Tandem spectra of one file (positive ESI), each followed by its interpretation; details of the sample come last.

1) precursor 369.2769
119.0831:452[C9H11+] 133.1005:428[C10H13+] 145.0985:442 159.1160:538[C12H15+] 185.1318:584[C14H17+] 199.1464:723[C15H19+] 211.1470:413[C16H19+] 213.1629:707[C16H21+] 227.1786:464[C17H23+] 369.2762:999[precursor]
Interpretation: Ion formula C25H37O2+; adduct and structure open. A better scan would help confirm this. (p = 0.98). RT 5.6 min.

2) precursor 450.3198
119.0848:230[C9H11+] 135.1160:226[C10H15+] 201.1601:222 213.1634:327[C16H21+] 215.1755:230 227.1743:273 323.2708:948[C24H35+] 341.2838:863[C24H37O+] 416.3146:999 417.3183:297
Interpretation: Ion formula C26H44NO5+; adduct and structure open. A better scan would help confirm this. (p = 0.98). RT 5.7 min.

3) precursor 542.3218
104.1044:268 124.9959:45 146.9800:140[C2H5NaO4P+] 184.0718:999 185.0685:55 337.2689:61 483.1974:73 483.2486:286[C23H41NaO7P+ (loss of C3H9N)] 484.2520:48 485.2534:45
Interpretation: Best ion formula, uncertain: C26H50NNaO7P+. (p = 0.87). RT 5.8 min.

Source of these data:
Source given for the study: animalia
Mass spectrometer: maXis
Preparation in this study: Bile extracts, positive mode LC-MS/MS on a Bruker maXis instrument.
Material: bile
Method: positive mode LC-MS/MS, maXis
Study: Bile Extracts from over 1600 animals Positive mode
Tags: Bile Acids, Animals, Bile Salts
Accession: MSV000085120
